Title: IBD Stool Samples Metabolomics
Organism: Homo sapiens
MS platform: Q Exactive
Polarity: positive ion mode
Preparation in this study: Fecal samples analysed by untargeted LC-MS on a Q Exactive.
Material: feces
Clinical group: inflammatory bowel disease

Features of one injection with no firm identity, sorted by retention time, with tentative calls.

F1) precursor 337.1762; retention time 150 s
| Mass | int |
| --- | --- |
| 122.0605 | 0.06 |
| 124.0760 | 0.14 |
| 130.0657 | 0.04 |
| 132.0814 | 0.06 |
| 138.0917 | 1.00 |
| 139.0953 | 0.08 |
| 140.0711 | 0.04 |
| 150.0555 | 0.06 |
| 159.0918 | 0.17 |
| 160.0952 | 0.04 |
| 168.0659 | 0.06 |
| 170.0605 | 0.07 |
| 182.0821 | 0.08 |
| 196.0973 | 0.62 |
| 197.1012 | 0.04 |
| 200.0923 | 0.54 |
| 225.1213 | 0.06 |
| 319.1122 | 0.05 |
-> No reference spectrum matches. Formula candidates: C17H25N2O5+, score 0.53. Top candidate: [M+H]+ of C17H24N2O5. If C17H25N2O5+: fragments: 200.0923 C9H14NO4+, 196.0973 C10H14NO3+, 182.0821 C9H12NO3+, 170.0605 C11H8NO+, 168.0659 C8H10NO3+, 159.0918 C10H11N2+, 150.0555 C8H8NO2+, 138.0917 C8H12NO+, 132.0814 C9H10N+, 130.0657 C9H8N+, 124.0760 C7H10NO+, 122.0605 C7H8NO+.

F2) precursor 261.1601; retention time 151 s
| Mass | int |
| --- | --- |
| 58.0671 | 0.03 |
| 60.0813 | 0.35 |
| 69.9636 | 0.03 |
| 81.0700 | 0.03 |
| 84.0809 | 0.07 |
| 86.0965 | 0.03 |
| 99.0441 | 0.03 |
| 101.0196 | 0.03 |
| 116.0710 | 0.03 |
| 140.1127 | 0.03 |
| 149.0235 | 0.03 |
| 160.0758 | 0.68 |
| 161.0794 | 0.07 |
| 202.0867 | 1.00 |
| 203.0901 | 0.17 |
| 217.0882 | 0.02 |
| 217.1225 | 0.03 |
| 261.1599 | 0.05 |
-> Likely COC(=O)C(Cc1c[nH]c2ccccc12)[N+](C)(C)C (C15H21N2O2, [M]+). Class: Carboxylic acids and derivatives.
Ranked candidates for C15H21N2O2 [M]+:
  COC(=O)C(Cc1c[nH]c2ccccc12)[N+](C)(C)C (72%)
  other (28%)
Assigned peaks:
  261.1599: precursor
  202.0867: C12H12NO2+
  160.0758: C10H10NO+
  84.0809: C5H10N+
  60.0813: C3H10N+ protonated trimethylamine

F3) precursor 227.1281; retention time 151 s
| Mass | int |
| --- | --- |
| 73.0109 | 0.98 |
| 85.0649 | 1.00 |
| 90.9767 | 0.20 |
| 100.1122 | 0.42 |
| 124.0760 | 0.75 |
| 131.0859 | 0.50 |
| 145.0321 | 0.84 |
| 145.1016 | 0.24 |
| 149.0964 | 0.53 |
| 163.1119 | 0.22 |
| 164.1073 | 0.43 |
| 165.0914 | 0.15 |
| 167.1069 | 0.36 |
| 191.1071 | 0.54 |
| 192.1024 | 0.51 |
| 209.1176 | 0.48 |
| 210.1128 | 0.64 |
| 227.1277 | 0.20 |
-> Composition C12H19O4+; not identified further. This scan alone may not settle the call.

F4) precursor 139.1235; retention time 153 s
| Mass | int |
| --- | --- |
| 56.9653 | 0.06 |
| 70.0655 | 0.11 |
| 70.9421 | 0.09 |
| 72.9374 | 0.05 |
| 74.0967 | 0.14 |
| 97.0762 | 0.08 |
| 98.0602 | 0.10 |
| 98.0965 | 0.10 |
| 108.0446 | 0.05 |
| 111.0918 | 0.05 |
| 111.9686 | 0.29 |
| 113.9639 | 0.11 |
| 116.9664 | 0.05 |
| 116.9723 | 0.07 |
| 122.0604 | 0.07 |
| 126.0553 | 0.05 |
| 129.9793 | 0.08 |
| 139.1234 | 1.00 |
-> Best ion formula, uncertain: C8H15N2+. This spectrum alone may not be enough to confirm it.

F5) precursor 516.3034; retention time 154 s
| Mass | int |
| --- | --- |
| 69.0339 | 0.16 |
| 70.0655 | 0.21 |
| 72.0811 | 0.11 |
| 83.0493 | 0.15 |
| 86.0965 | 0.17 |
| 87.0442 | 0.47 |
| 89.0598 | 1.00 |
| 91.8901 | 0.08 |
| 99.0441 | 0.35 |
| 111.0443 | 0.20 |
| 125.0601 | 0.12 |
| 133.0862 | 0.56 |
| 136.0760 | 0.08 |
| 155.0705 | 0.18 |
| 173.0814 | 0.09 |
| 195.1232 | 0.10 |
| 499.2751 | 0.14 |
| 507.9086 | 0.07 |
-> Best ion formula, uncertain: C22H46NO12+.
Assigned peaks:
  499.2751: C22H43O12+
  195.1232: C8H19O5+
  173.0814: C8H13O4+
  155.0705: C8H11O3+
  133.0862: C6H13O3+
  125.0601: C7H9O2+
  111.0443: C6H7O2+
  99.0441: C5H7O2+
  89.0598: C4H9O2+
  87.0442: C4H7O2+
  83.0493: C5H7O+
  69.0339: C4H5O+

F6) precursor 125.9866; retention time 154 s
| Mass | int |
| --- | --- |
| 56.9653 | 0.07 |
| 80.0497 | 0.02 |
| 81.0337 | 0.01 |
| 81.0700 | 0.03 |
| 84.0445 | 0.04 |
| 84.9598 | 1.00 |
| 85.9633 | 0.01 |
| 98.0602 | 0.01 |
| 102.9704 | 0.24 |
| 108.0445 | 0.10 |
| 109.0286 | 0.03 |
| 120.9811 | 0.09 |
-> Reads as calcium adduct ion (CaC3H4NO2+).

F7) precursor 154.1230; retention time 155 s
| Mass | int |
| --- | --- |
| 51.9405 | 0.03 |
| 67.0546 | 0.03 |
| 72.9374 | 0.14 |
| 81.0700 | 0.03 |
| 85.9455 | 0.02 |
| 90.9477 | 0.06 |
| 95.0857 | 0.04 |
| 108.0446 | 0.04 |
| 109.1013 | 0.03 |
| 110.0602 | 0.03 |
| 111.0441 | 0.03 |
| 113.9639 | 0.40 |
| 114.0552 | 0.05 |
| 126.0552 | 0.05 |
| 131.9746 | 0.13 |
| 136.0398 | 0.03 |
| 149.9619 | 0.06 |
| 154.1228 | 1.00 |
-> Best ion formula, uncertain: C9H16NO+. This scan alone may not settle the call.

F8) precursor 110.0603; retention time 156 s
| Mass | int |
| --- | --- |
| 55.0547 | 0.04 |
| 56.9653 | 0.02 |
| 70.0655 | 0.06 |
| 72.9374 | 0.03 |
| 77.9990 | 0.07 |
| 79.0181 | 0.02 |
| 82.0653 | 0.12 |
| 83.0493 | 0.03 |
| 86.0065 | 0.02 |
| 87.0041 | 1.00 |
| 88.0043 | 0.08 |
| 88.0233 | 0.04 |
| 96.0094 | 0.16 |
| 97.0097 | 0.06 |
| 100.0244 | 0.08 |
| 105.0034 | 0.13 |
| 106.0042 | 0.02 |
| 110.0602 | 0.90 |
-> Composition C6H8NO+; not identified further. This scan alone may not settle the call. Some main peaks are unassigned, so the spectrum may be mixed.

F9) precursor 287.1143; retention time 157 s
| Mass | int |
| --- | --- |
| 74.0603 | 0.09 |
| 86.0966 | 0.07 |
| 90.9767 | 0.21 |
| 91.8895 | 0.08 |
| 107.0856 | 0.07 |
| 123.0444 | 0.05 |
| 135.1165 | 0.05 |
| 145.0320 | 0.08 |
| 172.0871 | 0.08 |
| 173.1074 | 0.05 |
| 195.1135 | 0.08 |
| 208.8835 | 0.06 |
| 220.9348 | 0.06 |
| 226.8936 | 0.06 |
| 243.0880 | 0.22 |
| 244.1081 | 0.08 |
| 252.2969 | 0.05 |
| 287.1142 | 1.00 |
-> Likely 10-(2-hydroxyethyl)-7,8-dimethylbenzo[g]pteridine-2,4-dione, Cc1cc2nc3c(=O)[nH]c(=O)nc-3n(CCO)c2cc1C (C14H14N4O3, [M+H]+).

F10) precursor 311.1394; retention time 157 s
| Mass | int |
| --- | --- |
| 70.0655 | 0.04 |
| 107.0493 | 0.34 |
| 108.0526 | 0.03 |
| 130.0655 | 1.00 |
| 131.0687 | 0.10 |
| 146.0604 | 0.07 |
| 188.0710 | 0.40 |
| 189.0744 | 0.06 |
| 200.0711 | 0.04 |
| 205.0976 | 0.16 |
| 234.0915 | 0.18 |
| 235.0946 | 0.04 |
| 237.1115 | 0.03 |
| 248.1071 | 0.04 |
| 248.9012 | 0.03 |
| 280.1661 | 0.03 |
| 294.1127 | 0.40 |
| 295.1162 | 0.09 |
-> Tentatively O=C(O)C(Cc1c[nH]c2ccccc12)NCc1ccc(O)cc1 or a related isomer (C18H18N2O3, [M+H]+).
Ranked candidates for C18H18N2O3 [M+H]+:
  O=C(O)C(Cc1c[nH]c2ccccc12)NCc1ccc(O)cc1 (31%)
  other (69%)
Assigned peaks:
  294.1127: C18H16NO3+
  248.1071: C17H14NO+
  234.0915: C16H12NO+
  205.0976: C11H13N2O2+
  200.0711: C12H10NO2+
  188.0710: C11H10NO2+
  146.0604: C9H8NO+
  130.0655: C9H8N+
  107.0493: C7H7O+

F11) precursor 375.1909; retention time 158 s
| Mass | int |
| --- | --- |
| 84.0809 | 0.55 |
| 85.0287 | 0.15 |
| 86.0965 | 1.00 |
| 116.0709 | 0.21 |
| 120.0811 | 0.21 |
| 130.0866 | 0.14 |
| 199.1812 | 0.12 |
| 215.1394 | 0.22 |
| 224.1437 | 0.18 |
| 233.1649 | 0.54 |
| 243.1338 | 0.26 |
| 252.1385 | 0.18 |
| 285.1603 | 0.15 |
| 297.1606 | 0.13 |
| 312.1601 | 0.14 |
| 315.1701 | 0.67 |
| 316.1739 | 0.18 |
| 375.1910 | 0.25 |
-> C20H27N2O5+; most likely C20H26N2O5 as [M+H]+. No structure assigned. This scan alone may not settle the call.
Assigned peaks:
  375.1910: precursor
  315.1701: C18H23N2O3+
  312.1601: C19H22NO3+
  297.1606: C18H21N2O2+
  285.1603: C17H21N2O2+
  252.1385: C17H18NO+
  243.1338: C11H19N2O4+
  233.1649: C14H21N2O+
  224.1437: C16H18N+
  215.1394: C10H19N2O3+
  130.0866: C6H12NO2+
  120.0811: C8H10N+
  116.0709: C5H10NO2+
  86.0965: C5H12N+
  85.0287: C4H5O2+
  84.0809: C5H10N+

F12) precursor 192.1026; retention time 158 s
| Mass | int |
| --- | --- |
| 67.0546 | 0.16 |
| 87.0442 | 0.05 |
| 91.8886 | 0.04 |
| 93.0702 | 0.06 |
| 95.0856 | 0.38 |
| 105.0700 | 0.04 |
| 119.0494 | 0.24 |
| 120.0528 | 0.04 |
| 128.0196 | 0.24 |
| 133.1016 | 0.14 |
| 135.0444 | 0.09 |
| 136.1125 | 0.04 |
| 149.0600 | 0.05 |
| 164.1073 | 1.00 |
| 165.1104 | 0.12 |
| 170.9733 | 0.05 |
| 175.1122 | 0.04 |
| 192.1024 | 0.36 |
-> Best ion formula, uncertain: C11H14NO2+. This ion alone may not settle the call.
Assigned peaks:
  192.1024: precursor
  164.1073: C10H14NO+
  149.0600: C9H9O2+
  136.1125: C9H14N+
  135.0444: C8H7O2+
  133.1016: C10H13+
  119.0494: C8H7O+
  105.0700: C8H9+
  95.0856: C7H11+
  93.0702: C7H9+
  87.0442: C4H7O2+
  67.0546: C5H7+

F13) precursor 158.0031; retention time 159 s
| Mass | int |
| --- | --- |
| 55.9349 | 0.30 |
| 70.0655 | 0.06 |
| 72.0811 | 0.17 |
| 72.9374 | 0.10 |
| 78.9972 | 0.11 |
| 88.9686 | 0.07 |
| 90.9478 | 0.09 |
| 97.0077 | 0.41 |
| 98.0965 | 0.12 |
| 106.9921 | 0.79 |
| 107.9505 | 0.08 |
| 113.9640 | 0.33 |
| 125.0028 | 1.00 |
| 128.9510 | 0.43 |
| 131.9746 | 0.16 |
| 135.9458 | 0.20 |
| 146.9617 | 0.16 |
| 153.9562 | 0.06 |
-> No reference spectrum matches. No confident formula.

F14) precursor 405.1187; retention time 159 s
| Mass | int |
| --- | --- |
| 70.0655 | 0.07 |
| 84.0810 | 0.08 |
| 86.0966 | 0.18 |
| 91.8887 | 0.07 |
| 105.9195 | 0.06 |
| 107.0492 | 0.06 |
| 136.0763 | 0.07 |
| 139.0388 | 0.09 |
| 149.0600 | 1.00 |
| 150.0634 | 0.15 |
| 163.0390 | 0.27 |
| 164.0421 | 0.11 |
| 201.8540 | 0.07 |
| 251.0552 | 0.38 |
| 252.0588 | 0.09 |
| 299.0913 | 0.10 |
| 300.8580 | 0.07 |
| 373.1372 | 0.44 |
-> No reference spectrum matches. No confident formula. By mass alone: 139.0388 C7H7O3+, 136.0763 C8H10NO+, 107.0492 C7H7O+, 86.0966 C5H12N+, 84.0810 C5H10N+, 70.0655 C4H8N+.

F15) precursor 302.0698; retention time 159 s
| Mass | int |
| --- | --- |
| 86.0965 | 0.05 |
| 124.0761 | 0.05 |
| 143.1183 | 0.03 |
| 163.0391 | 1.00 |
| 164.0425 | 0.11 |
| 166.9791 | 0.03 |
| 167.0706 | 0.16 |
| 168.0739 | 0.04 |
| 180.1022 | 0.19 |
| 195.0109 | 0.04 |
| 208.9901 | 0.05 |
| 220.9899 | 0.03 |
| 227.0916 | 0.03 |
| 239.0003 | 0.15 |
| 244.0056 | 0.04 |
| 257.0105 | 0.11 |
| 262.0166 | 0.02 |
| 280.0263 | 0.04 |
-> Best ion formula, uncertain: C12H16NO6S+. This ion alone may not settle the call.
Assigned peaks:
  208.9901: C9H5O4S+
  195.0109: C9H7O3S+
  180.1022: C10H14NO2+
  167.0706: C9H11O3+
  163.0391: C9H7O3+
  124.0761: C7H10NO+
  86.0965: C5H12N+

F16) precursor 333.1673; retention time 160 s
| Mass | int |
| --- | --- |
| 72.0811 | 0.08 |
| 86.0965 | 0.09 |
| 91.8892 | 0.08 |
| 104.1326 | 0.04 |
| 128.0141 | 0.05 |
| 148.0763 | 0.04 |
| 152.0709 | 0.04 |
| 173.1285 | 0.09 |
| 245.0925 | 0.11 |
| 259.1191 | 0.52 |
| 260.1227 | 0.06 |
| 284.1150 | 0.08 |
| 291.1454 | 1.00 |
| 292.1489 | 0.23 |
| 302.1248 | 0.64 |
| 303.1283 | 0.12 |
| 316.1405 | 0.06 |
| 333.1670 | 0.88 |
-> Best ion formula, uncertain: C15H21N6O3+. This scan alone may not settle the call.
Assigned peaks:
  333.1670: precursor
  316.1405: C15H18N5O3+
  302.1248: C14H16N5O3+
  291.1454: C14H19N4O3+
  284.1150: C14H14N5O2+
  259.1191: C13H15N4O2+
  245.0925: C13H13N2O3+
  173.1285: C8H17N2O2+
  152.0709: C8H10NO2+
  148.0763: C9H10NO+
  86.0965: C5H12N+
  72.0811: C4H10N+

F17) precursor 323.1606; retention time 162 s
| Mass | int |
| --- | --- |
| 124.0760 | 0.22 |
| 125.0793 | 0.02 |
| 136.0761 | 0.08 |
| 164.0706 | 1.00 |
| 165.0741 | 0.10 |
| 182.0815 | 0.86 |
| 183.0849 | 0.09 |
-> Best ion formula, uncertain: C16H23N2O5+.
Assigned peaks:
  182.0815: C9H12NO3+
  164.0706: C9H10NO2+
  136.0761: C8H10NO+
  124.0760: C7H10NO+

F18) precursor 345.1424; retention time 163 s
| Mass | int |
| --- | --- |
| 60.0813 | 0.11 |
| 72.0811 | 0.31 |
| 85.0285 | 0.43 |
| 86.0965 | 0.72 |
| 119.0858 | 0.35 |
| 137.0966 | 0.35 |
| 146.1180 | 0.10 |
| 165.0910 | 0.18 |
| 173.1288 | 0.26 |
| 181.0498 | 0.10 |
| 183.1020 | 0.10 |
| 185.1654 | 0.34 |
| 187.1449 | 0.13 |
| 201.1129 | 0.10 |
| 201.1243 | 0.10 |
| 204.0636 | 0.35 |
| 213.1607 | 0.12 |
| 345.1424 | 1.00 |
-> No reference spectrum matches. No confident formula. By mass alone: 173.1288 C8H17N2O2+, 146.1180 C7H16NO2+, 137.0966 C9H13O+, 119.0858 C9H11+, 86.0965 C5H12N+, 85.0285 C4H5O2+, 72.0811 C4H10N+, 60.0813 C3H10N+.

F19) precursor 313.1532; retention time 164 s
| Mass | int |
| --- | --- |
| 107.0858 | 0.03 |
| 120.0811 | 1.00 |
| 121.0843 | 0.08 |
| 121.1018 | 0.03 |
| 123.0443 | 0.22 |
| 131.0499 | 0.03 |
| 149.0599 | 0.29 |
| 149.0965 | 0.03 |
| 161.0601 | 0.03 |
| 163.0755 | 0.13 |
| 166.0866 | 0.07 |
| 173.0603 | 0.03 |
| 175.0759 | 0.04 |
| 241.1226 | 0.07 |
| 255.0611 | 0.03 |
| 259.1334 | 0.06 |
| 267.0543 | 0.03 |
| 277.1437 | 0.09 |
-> C18H21N2O3+; most likely C18H20N2O3 as [M+H]+. No structure assigned.
Assigned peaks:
  259.1334: C16H19O3+
  241.1226: C16H17O2+
  166.0866: C9H12NO2+
  163.0755: C10H11O2+
  149.0599: C9H9O2+
  123.0443: C7H7O2+
  120.0811: C8H10N+

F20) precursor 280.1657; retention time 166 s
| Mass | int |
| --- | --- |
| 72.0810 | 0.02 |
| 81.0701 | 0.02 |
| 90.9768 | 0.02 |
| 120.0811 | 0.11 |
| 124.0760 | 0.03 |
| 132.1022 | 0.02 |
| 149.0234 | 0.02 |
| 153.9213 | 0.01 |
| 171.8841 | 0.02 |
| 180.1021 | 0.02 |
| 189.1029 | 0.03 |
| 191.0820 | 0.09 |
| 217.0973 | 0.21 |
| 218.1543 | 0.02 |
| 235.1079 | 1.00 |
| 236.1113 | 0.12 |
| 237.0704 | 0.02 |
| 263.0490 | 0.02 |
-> Best ion formula, uncertain: C14H22N3O3+.
Assigned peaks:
  235.1079: C12H15N2O3+
  217.0973: C12H13N2O2+
  191.0820: C10H11N2O2+
  120.0811: C8H10N+

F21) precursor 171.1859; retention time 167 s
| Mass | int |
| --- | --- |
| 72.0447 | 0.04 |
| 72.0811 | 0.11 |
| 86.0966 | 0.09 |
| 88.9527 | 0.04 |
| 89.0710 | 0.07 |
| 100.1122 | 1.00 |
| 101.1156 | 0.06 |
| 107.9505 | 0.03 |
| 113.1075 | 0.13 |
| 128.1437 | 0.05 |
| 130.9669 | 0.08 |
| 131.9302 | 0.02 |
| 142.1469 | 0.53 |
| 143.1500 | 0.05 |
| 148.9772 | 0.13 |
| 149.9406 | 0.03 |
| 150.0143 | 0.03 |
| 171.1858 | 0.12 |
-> C10H23N2+; most likely C10H22N2 as [M+H]+. No structure assigned.
Ranked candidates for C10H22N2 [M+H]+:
  N,N,N',N'-tetraethylethene-1,2-diamine, CCN(C=CN(CC)CC)CC (17%)
  other (83%)
Assigned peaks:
  171.1858: precursor
  128.1437: C8H18N+
  113.1075: C6H13N2+
  100.1122: C6H14N+
  86.0966: C5H12N+
  72.0811: C4H10N+

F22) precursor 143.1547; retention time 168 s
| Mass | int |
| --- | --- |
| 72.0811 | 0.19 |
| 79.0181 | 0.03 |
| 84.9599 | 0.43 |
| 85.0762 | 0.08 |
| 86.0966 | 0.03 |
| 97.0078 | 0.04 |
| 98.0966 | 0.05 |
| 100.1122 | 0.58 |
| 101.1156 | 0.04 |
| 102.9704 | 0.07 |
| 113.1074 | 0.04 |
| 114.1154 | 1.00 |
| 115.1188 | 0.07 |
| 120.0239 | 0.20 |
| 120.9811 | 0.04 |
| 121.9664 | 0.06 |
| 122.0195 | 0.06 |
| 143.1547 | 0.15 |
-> C8H19N2+; most likely C8H18N2 as [M+H]+. No structure assigned.
Assigned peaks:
  143.1547: precursor
  100.1122: C6H14N+
  98.0966: C6H12N+
  85.0762: C4H9N2+
  72.0811: C4H10N+

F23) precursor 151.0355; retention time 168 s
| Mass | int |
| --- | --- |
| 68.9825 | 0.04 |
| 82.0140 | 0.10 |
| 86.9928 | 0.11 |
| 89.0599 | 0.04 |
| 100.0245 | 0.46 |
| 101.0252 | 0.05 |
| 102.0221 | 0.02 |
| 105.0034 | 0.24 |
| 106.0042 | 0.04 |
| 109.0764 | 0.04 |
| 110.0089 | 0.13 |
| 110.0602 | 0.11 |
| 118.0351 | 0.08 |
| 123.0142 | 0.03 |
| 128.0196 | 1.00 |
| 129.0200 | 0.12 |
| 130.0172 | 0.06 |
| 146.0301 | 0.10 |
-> Reads as magnesium adduct ion (MgC5H7N2O2+).

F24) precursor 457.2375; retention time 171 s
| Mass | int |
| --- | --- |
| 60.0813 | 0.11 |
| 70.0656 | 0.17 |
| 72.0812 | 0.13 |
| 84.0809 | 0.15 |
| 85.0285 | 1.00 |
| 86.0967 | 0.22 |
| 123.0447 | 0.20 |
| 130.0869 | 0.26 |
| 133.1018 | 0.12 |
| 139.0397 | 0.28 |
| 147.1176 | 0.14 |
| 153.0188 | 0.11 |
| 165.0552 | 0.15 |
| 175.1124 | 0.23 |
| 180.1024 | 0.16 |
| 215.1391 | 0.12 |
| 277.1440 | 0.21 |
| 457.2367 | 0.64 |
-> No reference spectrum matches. Formula candidates: C22H37N2O6S+, score 0.15. By mass alone: 139.0397 C7H7O3+, 133.1018 C10H13+, 130.0869 C6H12NO2+, 123.0447 C7H7O2+, 86.0967 C5H12N+, 85.0285 C4H5O2+, 84.0809 C5H10N+, 72.0812 C4H10N+, 70.0656 C4H8N+, 60.0813 C3H10N+.

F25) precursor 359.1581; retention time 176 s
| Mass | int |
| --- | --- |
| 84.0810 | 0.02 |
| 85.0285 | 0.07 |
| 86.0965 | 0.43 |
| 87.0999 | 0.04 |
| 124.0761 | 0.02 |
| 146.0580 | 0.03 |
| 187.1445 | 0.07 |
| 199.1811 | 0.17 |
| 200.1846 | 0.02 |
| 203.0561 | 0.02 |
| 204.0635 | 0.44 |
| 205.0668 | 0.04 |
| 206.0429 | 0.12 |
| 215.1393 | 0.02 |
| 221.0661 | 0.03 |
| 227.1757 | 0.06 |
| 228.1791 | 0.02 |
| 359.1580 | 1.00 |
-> C17H24N2NaO5+; most likely C17H24N2O5 as [M+Na]+. No structure assigned.
Assigned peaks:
  359.1580: precursor
  215.1393: C10H19N2O3+
  206.0429: C8H9NNaO4+
  204.0635: C9H11NNaO3+
  187.1445: C9H19N2O2+
  146.0580: C7H9NNaO+
  124.0761: C7H10NO+
  86.0965: C5H12N+
  85.0285: C4H5O2+
  84.0810: C5H10N+
